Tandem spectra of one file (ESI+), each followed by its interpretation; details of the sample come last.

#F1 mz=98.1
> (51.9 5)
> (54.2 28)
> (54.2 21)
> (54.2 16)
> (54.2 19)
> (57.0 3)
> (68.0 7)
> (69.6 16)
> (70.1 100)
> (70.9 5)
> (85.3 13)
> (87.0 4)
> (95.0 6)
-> Tentative composition C5H8NO+. This scan alone may not settle the call. Observed at 197 s.

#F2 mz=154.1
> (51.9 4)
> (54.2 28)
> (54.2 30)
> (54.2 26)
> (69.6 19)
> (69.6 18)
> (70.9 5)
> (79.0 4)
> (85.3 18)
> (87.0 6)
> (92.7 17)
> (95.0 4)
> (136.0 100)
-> Tentative composition C7H8NO3+. This scan alone may not settle the call. Observed at 200 s.

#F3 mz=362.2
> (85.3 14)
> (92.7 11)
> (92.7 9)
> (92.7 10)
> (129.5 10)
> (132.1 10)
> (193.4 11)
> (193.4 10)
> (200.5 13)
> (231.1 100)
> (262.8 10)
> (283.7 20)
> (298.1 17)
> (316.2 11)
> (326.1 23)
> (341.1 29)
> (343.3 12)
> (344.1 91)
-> Tentative composition C14H24N3O8+. This scan alone may not settle the call. Observed at 203 s.

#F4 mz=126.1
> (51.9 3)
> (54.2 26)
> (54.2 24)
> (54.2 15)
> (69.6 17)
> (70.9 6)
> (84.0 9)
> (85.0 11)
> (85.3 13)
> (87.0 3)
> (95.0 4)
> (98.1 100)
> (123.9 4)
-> Tentative composition C7H12NO+. This scan alone may not settle the call. Observed at 204 s.

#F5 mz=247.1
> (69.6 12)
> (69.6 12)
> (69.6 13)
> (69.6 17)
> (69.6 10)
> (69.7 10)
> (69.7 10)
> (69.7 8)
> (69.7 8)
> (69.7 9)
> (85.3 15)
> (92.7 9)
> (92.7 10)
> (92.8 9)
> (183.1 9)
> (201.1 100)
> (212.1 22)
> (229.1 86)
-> Tentative composition C10H19N2O5+. This scan alone may not settle the call. Observed at 214 s.

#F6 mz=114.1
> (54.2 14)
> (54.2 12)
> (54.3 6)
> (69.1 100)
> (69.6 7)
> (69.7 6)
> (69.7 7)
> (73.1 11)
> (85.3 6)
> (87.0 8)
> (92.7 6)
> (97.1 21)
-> Tentative composition C4H8N3O+. This scan alone may not settle the call. Observed at 215 s.

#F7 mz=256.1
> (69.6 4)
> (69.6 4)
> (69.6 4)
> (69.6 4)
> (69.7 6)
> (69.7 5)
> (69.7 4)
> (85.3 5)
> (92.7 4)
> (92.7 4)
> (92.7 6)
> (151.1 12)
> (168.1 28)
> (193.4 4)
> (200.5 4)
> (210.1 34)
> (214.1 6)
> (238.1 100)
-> Ion C11H18N3O4+, likely [M+H]+ of C11H17N3O4; structure open. This scan alone may not settle the call. Observed at 216 s.
Candidates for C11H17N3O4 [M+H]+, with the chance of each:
- CC(=O)NC(CCCCNC(=O)CC#N)C(=O)O (in silico), p=0.12
- none of these, p=0.88

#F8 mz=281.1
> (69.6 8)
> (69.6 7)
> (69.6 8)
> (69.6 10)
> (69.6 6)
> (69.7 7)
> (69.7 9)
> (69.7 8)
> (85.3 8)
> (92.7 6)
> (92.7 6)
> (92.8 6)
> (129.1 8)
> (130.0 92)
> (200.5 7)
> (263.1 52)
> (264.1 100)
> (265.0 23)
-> Ion C13H17N2O5+, likely [M+H]+ of C13H16N2O5; structure open. Likely class: Carboxylic acids and derivatives. This scan alone may not settle the call. Observed at 218 s.

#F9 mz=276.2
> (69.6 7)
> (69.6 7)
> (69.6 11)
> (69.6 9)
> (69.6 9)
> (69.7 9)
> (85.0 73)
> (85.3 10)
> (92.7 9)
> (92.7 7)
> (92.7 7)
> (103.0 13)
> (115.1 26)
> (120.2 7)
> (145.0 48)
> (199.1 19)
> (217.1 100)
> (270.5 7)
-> Tentative composition C13H26NO5+. This scan alone may not settle the call. Observed at 220 s.

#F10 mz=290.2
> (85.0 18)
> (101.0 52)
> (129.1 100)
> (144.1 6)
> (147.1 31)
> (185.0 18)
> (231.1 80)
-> Tentative composition C13H24NO6+. This scan alone may not settle the call. Observed at 231 s.

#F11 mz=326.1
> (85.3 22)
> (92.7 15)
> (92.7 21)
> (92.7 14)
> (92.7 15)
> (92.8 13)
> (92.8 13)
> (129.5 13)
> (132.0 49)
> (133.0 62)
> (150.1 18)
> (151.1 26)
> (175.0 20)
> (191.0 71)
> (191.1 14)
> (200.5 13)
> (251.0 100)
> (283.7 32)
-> Tentative composition C14H16NO8+. This scan alone may not settle the call. Observed at 232 s.

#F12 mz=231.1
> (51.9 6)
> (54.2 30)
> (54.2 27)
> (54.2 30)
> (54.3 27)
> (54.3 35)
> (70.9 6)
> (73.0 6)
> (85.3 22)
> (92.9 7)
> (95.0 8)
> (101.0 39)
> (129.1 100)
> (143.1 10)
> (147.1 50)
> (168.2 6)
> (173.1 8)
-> Composition C10H15O6+; not identified further. This scan alone may not settle the call. Observed at 233 s.

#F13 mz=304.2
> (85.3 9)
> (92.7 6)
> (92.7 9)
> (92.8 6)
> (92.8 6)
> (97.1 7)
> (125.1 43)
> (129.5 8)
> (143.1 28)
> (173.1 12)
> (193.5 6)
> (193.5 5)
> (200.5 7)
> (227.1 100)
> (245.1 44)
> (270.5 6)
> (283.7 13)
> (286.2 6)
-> Tentative composition C14H26NO6+. This scan alone may not settle the call. Observed at 233 s.

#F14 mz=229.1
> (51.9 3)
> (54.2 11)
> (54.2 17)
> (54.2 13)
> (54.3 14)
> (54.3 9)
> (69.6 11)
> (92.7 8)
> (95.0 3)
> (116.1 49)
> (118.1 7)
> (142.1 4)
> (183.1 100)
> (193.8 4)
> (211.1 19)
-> Ion C10H17N2O4+, likely [M+H]+ of C10H16N2O4; structure open. Likely class: Carboxylic acids and derivatives. This scan alone may not settle the call. Observed at 235 s.

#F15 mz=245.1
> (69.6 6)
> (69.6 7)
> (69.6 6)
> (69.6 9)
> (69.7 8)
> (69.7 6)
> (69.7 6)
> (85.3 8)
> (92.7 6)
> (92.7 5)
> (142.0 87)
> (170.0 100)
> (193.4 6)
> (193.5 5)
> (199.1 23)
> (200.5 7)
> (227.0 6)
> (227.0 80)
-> Ion C9H13N2O4S+, likely [M+H]+ of C9H12N2O4S; structure open. Likely class: Carboxylic acids and derivatives. This scan alone may not settle the call. Observed at 236 s.
Candidates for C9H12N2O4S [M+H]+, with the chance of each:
- O=C(O)CNC(=O)C1CSC2CCC(=O)N21 (in silico), p=0.11
- Cc1sc(=O)n(CC(=O)NCC(=O)O)c1C, p=0.05
- none of these, p=0.84

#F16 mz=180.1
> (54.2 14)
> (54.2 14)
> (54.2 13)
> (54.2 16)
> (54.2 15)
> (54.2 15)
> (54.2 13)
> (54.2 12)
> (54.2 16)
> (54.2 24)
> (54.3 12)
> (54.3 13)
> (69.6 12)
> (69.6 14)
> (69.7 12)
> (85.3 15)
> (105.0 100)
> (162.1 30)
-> Composition C9H10NO3+; not identified further. This scan alone may not settle the call. Observed at 241 s.

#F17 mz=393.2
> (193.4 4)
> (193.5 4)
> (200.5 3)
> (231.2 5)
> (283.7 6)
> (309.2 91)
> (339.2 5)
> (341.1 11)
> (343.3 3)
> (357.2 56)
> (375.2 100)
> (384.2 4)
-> Ion C17H33N2O8+, likely [M+H]+ of C17H32N2O8; structure open. This scan alone may not settle the call. Observed at 247 s.

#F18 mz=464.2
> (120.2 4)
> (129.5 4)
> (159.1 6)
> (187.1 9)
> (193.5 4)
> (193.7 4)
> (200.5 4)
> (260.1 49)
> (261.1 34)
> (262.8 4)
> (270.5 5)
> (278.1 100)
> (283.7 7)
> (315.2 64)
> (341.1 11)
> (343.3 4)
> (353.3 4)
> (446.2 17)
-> Ion C18H34N5O7S+, likely [M+H]+ of C18H33N5O7S; structure open. This scan alone may not settle the call. Observed at 251 s.

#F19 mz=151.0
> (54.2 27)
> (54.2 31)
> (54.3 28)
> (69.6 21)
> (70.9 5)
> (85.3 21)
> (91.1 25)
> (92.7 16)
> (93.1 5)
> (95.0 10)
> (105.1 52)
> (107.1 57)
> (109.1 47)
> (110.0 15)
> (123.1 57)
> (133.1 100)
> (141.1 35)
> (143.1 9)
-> Tentative composition C8H7O3+. This scan alone may not settle the call. Observed at 252 s.

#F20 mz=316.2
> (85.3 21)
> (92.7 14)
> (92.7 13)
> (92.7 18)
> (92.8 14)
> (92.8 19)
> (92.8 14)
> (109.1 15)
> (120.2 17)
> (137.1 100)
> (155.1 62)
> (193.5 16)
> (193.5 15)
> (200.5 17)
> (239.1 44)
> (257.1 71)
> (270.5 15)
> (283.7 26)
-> Composition C15H26NO6+; not identified further. Likely class: Fatty Acyls. This scan alone may not settle the call. Observed at 253 s.

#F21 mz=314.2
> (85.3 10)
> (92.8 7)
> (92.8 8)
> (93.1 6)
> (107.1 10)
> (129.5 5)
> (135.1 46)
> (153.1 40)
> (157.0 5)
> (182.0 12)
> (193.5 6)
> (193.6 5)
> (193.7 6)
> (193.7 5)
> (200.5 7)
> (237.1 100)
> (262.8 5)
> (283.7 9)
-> Tentative composition C16H28NO5+. This scan alone may not settle the call. Observed at 262 s.

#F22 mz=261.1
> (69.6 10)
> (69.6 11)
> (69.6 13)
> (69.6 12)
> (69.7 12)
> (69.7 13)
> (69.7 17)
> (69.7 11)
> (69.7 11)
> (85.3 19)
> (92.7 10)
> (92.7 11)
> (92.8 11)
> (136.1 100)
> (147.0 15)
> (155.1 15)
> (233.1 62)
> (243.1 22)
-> Likely cyclo(tyrosyl-prolyl), O=C1NC(Cc2ccc(O)cc2)C(=O)N2CCCC12 or a close isomer (C14H16N2O3, [M+H]+). Likely class: Carboxylic acids and derivatives. This scan alone may not settle the call. Observed at 266 s.
Candidates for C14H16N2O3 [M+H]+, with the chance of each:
- cyclo(tyrosyl-prolyl), O=C1NC(Cc2ccc(O)cc2)C(=O)N2CCCC12, p=0.72
- O=C1NC2CCCN(C2=O)C1Cc1ccc(O)cc1, p=0.03
- none of these, p=0.25

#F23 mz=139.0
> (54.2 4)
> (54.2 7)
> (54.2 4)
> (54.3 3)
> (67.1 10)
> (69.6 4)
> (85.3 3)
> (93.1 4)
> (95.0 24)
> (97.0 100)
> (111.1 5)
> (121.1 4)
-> Composition C7H7O3+; not identified further. This scan alone may not settle the call. Observed at 278 s.

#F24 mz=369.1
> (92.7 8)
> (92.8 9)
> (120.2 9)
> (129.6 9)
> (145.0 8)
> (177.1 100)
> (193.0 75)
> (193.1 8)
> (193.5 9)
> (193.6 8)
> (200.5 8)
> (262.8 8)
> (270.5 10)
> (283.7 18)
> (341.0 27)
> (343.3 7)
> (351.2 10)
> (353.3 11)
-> Tentatively 3-O-Feruloylquinic acid, COc1cc(C=CC(=O)OC2CC(O)(C(=O)O)CC(O)C2O)ccc1O or a related isomer (C17H20O9, [M+H]+). This scan alone may not settle the call. Observed at 283 s.
Candidates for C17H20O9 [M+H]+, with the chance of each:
- 3-O-Feruloylquinic acid, COc1cc(C=CC(=O)OC2CC(O)(C(=O)O)CC(O)C2O)ccc1O, p=0.35
- none of these, p=0.65

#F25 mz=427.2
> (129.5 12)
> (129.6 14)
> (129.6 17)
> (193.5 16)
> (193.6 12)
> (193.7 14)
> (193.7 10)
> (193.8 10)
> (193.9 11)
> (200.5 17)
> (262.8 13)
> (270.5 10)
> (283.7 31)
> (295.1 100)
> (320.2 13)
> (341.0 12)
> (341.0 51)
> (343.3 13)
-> Tentative composition C18H28NaO10+. This scan alone may not settle the call. Observed at 283 s.

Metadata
Species: Homo sapiens
Acquired on: LTQ Orbitrap
Sample: material: urine; method: positive ionization, DDA, LTQ Orbitrap; treatment: blueberry (Vaccinium corymbosum) supplement; time: 24 h
Project: FBMN Bilberry Blueberry Intervention Human Trial Urine
